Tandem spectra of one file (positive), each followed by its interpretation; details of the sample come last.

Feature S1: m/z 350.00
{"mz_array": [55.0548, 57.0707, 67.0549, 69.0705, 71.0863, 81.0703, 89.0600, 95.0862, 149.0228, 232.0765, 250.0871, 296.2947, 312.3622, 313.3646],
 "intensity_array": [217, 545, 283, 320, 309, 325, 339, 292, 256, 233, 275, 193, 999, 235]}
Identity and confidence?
Small ions: 89.0600 C4H9O2+, 81.0703 C6H9+. Commonly read as 89.0600 (polyethylene glycol unit), though other structures fit. tR 11.1 min.

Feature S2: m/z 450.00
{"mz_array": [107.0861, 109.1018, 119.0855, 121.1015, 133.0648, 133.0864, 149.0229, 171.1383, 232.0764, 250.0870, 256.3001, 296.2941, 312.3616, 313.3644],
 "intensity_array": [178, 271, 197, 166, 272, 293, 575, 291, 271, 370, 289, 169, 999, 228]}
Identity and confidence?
Small ions: 171.1383 C10H19O2+, 119.0855 C9H11+. tR 11.1 min.

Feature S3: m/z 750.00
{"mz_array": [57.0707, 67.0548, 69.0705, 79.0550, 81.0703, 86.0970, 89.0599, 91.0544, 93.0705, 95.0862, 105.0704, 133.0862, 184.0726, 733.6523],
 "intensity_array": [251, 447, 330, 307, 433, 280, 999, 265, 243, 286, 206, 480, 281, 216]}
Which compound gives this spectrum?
Small ions: 105.0704 C8H9+, 91.0544 C7H7+, 89.0599 C4H9O2+, 86.0970 C5H12N+, 81.0703 C6H9+. Commonly read as 91.0544 (benzyl or tropylium), 89.0599 (polyethylene glycol unit), though other structures fit. tR 11.1 min.

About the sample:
Organism listed for the study: Water
Sample: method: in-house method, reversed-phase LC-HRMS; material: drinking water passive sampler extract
Tags: Network
